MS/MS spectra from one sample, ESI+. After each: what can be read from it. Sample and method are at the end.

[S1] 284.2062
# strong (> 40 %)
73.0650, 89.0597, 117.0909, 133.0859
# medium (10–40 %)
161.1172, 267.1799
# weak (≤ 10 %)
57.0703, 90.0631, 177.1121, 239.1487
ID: Tentatively 3,6,9,12,15-Pentaoxaheptadecan-1-ol, CCOCCOCCOCCOCCOCCO (C12H26O6, [M+NH4]+). Class: Organooxygen compounds. Eluted at 150 s.
Possible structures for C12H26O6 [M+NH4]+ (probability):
  3,6,9,12,15-Pentaoxaheptadecan-1-ol, CCOCCOCCOCCOCCOCCO 62%
  none of these 38%
Assigned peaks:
  m/z 267.1799 C12H27O6+ (NH3 lost)
  m/z 239.1487 C10H23O6+ (C2H7N lost)
  m/z 117.0909 C6H13O2+
  m/z 89.0597 C4H9O2+
  m/z 73.0650 C4H9O+

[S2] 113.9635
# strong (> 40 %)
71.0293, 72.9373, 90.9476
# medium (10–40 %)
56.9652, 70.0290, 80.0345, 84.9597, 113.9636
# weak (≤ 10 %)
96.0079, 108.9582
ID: Probably not a sample metabolite as such: iron adduct ion, FeC2H4NO+. Eluted at 157 s.

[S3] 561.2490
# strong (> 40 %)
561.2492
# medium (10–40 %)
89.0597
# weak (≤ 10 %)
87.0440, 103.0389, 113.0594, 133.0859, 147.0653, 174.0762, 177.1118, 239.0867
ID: Formula candidates: C21H41N2O15+ (92% of fragment height). Assuming C21H41N2O15+: peaks explained: 239.0867 C7H15N2O7+, 177.1118 C8H17O4+, 174.0762 C7H12NO4+, 147.0653 C6H11O4+, 113.0594 C6H9O2+, 103.0389 C4H7O3+, 89.0597 C4H9O2+, 87.0440 C4H7O2+. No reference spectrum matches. Eluted at 174 s.

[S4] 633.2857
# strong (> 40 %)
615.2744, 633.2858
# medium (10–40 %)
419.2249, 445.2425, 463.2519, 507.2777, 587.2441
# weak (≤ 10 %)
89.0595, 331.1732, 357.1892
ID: Mass differences fit H2O to 615.2744, C2H6O to 587.2441. Low-mass fragments fit 89.0595 C4H9O2+. No confident formula. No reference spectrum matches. Eluted at 161 s.

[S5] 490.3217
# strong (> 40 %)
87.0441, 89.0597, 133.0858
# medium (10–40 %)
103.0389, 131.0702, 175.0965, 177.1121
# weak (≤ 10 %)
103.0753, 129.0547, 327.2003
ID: Tentatively COCCOCCOCCOCCOCCOCCOCCOCCOCCOCCO (C21H44O11, [M+NH4]+). Class: Organooxygen compounds. Eluted at 160 s.
Possible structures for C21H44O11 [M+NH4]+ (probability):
  COCCOCCOCCOCCOCCOCCOCCOCCOCCOCCO 52%
  none of these 48%
Assigned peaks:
  m/z 327.2003 C14H31O8+
  m/z 177.1121 C8H17O4+
  m/z 175.0965 C8H15O4+
  m/z 131.0702 C6H11O3+
  m/z 129.0547 C6H9O3+
  m/z 103.0753 C5H11O2+
  m/z 103.0389 C4H7O3+
  m/z 89.0597 C4H9O2+
  m/z 87.0441 C4H7O2+

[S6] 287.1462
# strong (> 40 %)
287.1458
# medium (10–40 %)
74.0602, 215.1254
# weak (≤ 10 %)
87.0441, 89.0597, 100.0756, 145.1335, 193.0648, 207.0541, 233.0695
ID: Formula candidates: C10H19N6O4+ (61% of fragment height). Top candidate: [M+H]+ of C10H18N6O4. Assuming C10H19N6O4+: main product ions: 215.1254 C7H15N6O2+, 145.1335 C7H17N2O+, 100.0756 C5H10NO+, 89.0597 C4H9O2+, 87.0441 C4H7O2+, 74.0602 C3H8NO+. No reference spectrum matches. Eluted at 174 s.

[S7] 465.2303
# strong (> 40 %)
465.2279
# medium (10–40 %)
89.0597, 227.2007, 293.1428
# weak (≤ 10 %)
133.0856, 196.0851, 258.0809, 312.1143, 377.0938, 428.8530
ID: Ion formula C19H38NaO11+; adduct and structure open. This ion alone may not settle the call. Eluted at 176 s.

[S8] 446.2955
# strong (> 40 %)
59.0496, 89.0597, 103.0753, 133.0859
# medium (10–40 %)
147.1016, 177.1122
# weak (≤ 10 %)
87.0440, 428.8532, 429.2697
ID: Likely nonaethylene glycol monomethyl ether, COCCOCCOCCOCCOCCOCCOCCOCCOCCO (C19H40O10, [M+NH4]+). Class: Organooxygen compounds. Eluted at 175 s.
Possible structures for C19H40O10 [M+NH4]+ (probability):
  nonaethylene glycol monomethyl ether, COCCOCCOCCOCCOCCOCCOCCOCCOCCO 74%
  none of these 26%
Assigned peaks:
  m/z 429.2697 C19H41O10+ (NH3 lost)
  m/z 177.1122 C8H17O4+
  m/z 147.1016 C7H15O3+ (*CCOCCOCCOC)
  m/z 103.0753 C5H11O2+ (*CCOCCOC)
  m/z 89.0597 C4H9O2+
  m/z 87.0440 C4H7O2+
  m/z 59.0496 C3H7O+

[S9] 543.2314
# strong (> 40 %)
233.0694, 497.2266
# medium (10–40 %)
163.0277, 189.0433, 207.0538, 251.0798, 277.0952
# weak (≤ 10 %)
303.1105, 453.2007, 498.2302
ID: Tentative composition C26H36N2NaO9+. This ion alone may not settle the call. Eluted at 163 s.
Assigned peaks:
  m/z 497.2266 C25H34N2NaO7+ (CH2O2 lost)
  m/z 303.1105 C17H16N2NaO2+
  m/z 277.0952 C15H14N2NaO2+
  m/z 251.0798 C13H12N2NaO2+
  m/z 233.0694 C13H10N2NaO+

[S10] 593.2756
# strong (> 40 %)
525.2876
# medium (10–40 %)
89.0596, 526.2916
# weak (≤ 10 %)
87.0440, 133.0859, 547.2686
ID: Low-mass fragments fit 89.0596 C4H9O2+. Formula candidates: C29H46NaO9S+ (100% of fragment height). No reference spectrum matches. Eluted at 171 s.

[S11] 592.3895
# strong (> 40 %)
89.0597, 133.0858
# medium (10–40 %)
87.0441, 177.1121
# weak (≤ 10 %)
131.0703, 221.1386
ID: Likely formula C26H54O13 ([M+NH4]+, ion C26H58NO13+). Class: Organooxygen compounds. Eluted at 177 s.
Possible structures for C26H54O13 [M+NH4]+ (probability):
  CCOCCOCCOCCOCCOCCOCCOCCOCCOCCOCCOCCOCCO 43%
  OCCOCCOCCOCCOCCOCCCCOCCOCCOCCOCCOCCOCCO 5%
  none of these 52%
Assigned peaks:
  m/z 177.1121 C8H17O4+
  m/z 89.0597 C4H9O2+
  m/z 87.0441 C4H7O2+

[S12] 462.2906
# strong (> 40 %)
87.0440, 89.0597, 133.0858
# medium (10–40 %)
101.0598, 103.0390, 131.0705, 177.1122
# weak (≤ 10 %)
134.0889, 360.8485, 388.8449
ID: Tentatively OCCOCCOCCOCCOCCOCCOCCOCCOCCOCO or a related isomer (C19H40O11, [M+NH4]+). Eluted at 151 s.
Possible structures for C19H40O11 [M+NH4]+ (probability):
  OCCOCCOCCOCCOCCOCCOCCOCCOCC(O)CO (in silico) 8%
  OCCOCCOCCOCCOCCOCCOCCOCCOCCOCO 3%
  none of these 89%
Assigned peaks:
  m/z 177.1122 C8H17O4+
  m/z 131.0705 C6H11O3+
  m/z 103.0390 C4H7O3+
  m/z 101.0598 C5H9O2+
  m/z 89.0597 C4H9O2+
  m/z 87.0440 C4H7O2+

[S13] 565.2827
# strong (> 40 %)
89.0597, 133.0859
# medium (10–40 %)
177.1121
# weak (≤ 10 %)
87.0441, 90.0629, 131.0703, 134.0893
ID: Likely formula C24H46O13 ([M+Na]+, ion C24H46NaO13+). This ion alone may not settle the call. Eluted at 170 s.
Assigned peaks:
  m/z 177.1121 C8H17O4+
  m/z 89.0597 C4H9O2+
  m/z 87.0441 C4H7O2+

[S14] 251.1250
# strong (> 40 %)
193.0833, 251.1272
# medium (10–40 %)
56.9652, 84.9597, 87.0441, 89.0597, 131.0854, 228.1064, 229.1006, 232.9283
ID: Low-mass fragments fit 89.0597 C4H9O2+, 87.0441 C4H7O2+. No confident formula. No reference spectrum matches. Eluted at 161 s.

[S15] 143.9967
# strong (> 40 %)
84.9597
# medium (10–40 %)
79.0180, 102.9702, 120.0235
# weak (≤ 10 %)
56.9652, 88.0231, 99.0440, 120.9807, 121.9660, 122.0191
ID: Reads as inorganic or metal-containing ion. Eluted at 169 s.

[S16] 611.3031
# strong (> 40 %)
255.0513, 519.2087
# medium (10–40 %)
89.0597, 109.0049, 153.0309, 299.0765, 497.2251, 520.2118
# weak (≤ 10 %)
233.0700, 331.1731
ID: Low-mass fragments fit 89.0597 C4H9O2+. Commonly read as 89.0597 (polyethylene glycol unit), though other structures fit. No confident formula. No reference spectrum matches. Eluted at 162 s.

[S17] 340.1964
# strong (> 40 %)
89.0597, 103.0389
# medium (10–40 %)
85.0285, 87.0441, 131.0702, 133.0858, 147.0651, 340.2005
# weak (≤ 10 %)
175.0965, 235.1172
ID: Tentatively 1,4,7,10,13,16,19-heptaoxacyclohenicosan-2-one, O=C1COCCOCCOCCOCCOCCOCCO1 (C14H26O8, [M+NH4]+). Eluted at 152 s.
Possible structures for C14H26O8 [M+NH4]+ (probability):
  1,4,7,10,13,16,19-heptaoxacyclohenicosan-2-one, O=C1COCCOCCOCCOCCOCCOCCO1 64%
  none of these 36%
Assigned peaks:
  m/z 340.2005 precursor
  m/z 235.1172 C10H19O6+
  m/z 175.0965 C8H15O4+
  m/z 147.0651 C6H11O4+
  m/z 131.0702 C6H11O3+
  m/z 103.0389 C4H7O3+
  m/z 89.0597 C4H9O2+
  m/z 87.0441 C4H7O2+
  m/z 85.0285 C4H5O2+

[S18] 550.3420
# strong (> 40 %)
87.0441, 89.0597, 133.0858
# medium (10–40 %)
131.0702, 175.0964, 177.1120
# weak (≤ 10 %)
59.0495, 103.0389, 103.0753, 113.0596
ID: Likely formula C23H48O13 ([M+NH4]+, ion C23H52NO13+). Eluted at 173 s.
Assigned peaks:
  m/z 177.1120 C8H17O4+
  m/z 175.0964 C8H15O4+
  m/z 131.0702 C6H11O3+
  m/z 103.0753 C5H11O2+
  m/z 103.0389 C4H7O3+
  m/z 89.0597 C4H9O2+
  m/z 87.0441 C4H7O2+
  m/z 59.0495 C3H7O+

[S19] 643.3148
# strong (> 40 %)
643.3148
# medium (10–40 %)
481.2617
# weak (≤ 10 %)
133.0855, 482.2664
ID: Tentative composition C26H52NaO16+. This scan alone may not settle the call. Eluted at 152 s.
Assigned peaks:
  m/z 643.3148 precursor
  m/z 481.2617 C20H42NaO11+

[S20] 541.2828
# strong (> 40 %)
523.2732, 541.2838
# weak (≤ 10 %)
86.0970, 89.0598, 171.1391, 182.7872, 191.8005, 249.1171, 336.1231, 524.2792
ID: Likely formula C22H46O13 ([M+Na]+, ion C22H46NaO13+). This scan alone may not settle the call. Eluted at 162 s.
Possible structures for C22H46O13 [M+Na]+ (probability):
  OCCOCCOCCOCCOCCOCCOCCOCCOCCOCCOCC(O)O (in silico) 7%
  OCCOCCOCCOCCOCCOCCOCCOCCOCCOCCOCCOO (in silico) 5%
  none of these 88%
Assigned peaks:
  m/z 541.2838 precursor
  m/z 523.2732 C22H44NaO12+ (H2O lost)
  m/z 89.0598 C4H9O2+

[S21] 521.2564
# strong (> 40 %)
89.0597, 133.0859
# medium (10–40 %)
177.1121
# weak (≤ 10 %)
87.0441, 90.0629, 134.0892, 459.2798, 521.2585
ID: Likely formula C22H42O12 ([M+Na]+, ion C22H42NaO12+). This ion alone may not settle the call. Eluted at 162 s.
Assigned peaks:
  m/z 521.2585 precursor
  m/z 177.1121 C8H17O4+
  m/z 89.0597 C4H9O2+
  m/z 87.0441 C4H7O2+

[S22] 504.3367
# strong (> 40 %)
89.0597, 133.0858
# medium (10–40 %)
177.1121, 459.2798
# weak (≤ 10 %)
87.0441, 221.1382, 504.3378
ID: Tentatively CCOCCOCCOCCOCCOCCOCCOCCOCCOCCOCCO (C22H46O11, [M+NH4]+). Class: Organooxygen compounds. Eluted at 163 s.
Possible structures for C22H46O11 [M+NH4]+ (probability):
  CCOCCOCCOCCOCCOCCOCCOCCOCCOCCOCCO 64%
  OCCOCCOCCOCCOCCCCOCCOCCOCCOCCOCCO 3%
  none of these 33%
Assigned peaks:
  m/z 504.3378 precursor
  m/z 459.2798 C20H43O11+ (C2H7N lost)
  m/z 177.1121 C8H17O4+
  m/z 89.0597 C4H9O2+
  m/z 87.0441 C4H7O2+

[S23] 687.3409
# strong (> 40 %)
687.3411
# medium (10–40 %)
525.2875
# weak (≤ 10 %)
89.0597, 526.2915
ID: Likely formula C28H56O17 ([M+Na]+, ion C28H56NaO17+). Eluted at 160 s.
Possible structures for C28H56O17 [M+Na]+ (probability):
  OCCOCCOCCOCCOCCOCCOCCOCCOCCOCCOCCOC1OC(CO)C(O)C(O)C1O (in silico) 18%
  none of these 82%
Assigned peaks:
  m/z 687.3411 precursor
  m/z 525.2875 C22H46NaO12+
  m/z 89.0597 C4H9O2+

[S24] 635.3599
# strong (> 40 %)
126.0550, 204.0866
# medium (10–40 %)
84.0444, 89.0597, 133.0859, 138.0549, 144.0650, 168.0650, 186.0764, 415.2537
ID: Likely formula C26H51NO15 ([M+NH4]+, ion C26H55N2O15+). Class: Organooxygen compounds. Eluted at 153 s.
Possible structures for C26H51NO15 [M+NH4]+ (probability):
  CC(=O)NC1C(OCCOCCOCCOCCOCCOCCOCCOCCOCCO)OC(CO)C(O)C1O (in silico) 17%
  none of these 83%
Assigned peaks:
  m/z 415.2537 C18H39O10+
  m/z 204.0866 C8H14NO5+
  m/z 186.0764 C8H12NO4+
  m/z 168.0650 C8H10NO3+
  m/z 144.0650 C6H10NO3+
  m/z 138.0549 C7H8NO2+
  m/z 126.0550 C6H8NO2+
  m/z 89.0597 C4H9O2+
  m/z 84.0444 C4H6NO+

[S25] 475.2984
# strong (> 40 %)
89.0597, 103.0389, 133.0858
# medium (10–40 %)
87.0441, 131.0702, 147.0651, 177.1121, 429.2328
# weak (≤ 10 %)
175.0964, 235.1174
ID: Low-mass fragments fit 147.0651 C6H11O4+, 131.0702 C6H11O3+, 103.0389 C4H7O3+, 89.0597 C4H9O2+, 87.0441 C4H7O2+. Commonly read as 89.0597 (polyethylene glycol unit), though other structures fit. No confident formula. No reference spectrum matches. Eluted at 159 s.

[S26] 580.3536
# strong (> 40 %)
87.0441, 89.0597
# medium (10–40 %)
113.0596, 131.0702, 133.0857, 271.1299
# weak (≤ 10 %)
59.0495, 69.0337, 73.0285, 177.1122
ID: Tentative composition C24H54NO14+. Class: Organooxygen compounds. Eluted at 170 s.
Possible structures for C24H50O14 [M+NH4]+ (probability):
  OCCOCCOCCOCCOCCOCCOCCOCCOCCOCCOCCOCCOO 20%
  OCCOCCOCCOCCOCCOCCOOCCOCCOCCOCCOCCOCCO 4%
  none of these 76%
Assigned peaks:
  m/z 177.1122 C8H17O4+
  m/z 131.0702 C6H11O3+
  m/z 113.0596 C6H9O2+
  m/z 89.0597 C4H9O2+
  m/z 87.0441 C4H7O2+
  m/z 73.0285 C3H5O2+
  m/z 69.0337 C4H5O+

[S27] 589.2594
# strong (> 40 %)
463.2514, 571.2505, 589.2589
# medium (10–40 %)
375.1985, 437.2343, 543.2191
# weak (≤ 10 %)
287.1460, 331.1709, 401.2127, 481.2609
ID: Mass differences fit H2O to 571.2505, C2H6O to 543.2191. No confident formula. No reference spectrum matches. Eluted at 153 s.

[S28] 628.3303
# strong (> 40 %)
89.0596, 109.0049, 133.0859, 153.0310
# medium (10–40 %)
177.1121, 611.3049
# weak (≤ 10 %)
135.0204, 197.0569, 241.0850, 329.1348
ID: Mass differences fit NH3 to 611.3049. Formula candidates: C29H51NNaO12+ (89% of fragment height). Top candidate: [M+Na]+ of C29H51NO12. Assuming C29H51NNaO12+: main product ions: 611.3049 C29H48NaO12+, 241.0850 C15H13O3+, 177.1121 C8H17O4+, 89.0596 C4H9O2+. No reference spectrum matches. Eluted at 162 s.

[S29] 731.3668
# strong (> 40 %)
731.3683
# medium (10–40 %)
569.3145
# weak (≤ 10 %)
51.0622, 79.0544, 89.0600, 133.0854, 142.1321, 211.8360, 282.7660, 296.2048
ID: Likely formula C30H60O18 ([M+Na]+, ion C30H60NaO18+). This scan alone may not settle the call. Eluted at 168 s.
Possible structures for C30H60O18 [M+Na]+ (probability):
  OCCOCCOCCOCCOCCOCCOCCOCCOCCOCCOCCOCCOC1OC(CO)C(O)C(O)C1O (in silico) 10%
  none of these 90%
Assigned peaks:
  m/z 731.3683 precursor
  m/z 569.3145 C24H50NaO13+
  m/z 89.0600 C4H9O2+
  m/z 79.0544 C6H7+

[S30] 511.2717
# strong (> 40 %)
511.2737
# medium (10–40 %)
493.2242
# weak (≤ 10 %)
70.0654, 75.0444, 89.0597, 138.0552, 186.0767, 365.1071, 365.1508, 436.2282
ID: Ion formula C21H44NaO12+; adduct and structure open. This ion alone may not settle the call. Eluted at 159 s.

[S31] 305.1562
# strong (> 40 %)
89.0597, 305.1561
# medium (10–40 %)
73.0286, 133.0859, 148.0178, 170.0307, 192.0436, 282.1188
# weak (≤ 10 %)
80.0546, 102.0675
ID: Likely Hexaethylene glycol, OCCOCCOCCOCCOCCOCCO (C12H26O7, [M+Na]+). This ion alone may not settle the call. Eluted at 170 s.
Assigned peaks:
  m/z 305.1561 precursor
  m/z 89.0597 C4H9O2+ (*CCOCCO)
  m/z 73.0286 C3H5O2+

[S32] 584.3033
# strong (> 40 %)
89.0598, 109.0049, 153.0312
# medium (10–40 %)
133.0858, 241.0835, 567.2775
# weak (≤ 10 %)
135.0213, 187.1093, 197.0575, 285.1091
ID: Mass differences fit NH3 to 567.2775. Formula candidates: C27H47NNaO11+ (93% of fragment height). Top candidate: [M+Na]+ of C27H47NO11. Assuming C27H47NNaO11+: fragments: 567.2775 C27H44NaO11+, 89.0598 C4H9O2+. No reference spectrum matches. Eluted at 153 s.

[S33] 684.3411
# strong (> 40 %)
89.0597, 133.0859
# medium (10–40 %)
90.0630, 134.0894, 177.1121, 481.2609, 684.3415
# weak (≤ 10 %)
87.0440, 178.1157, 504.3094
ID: Likely formula C28H55NO16 ([M+Na]+, ion C28H55NNaO16+). Class: Organooxygen compounds. This ion alone may not settle the call. Eluted at 159 s.
Assigned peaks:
  m/z 684.3415 precursor
  m/z 481.2609 C20H42NaO11+
  m/z 177.1121 C8H17O4+
  m/z 89.0597 C4H9O2+
  m/z 87.0440 C4H7O2+

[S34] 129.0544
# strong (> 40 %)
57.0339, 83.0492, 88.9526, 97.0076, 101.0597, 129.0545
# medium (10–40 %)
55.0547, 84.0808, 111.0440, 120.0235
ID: Mass differences fit H2O to 111.0440, CO to 101.0597, CH2O2 to 83.0492, C2H2O3 to 55.0547. Low-mass fragments fit 111.0440 C6H7O2+, 101.0597 C5H9O2+, 83.0492 C5H7O+, 57.0339 C3H5O+, 55.0547 C4H7+. No confident formula. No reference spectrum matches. Eluted at 168 s.

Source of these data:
Sample origin: Homo sapiens
MS platform: Q Exactive
Study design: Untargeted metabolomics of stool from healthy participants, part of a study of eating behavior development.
Extract: ethanol-water (9:1)
Material: stool
Method: C18 RP-UHPLC, Q Exactive, positive mode
Clinical group: healthy
Project: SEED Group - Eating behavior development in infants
Keywords: Metabolomics
Repository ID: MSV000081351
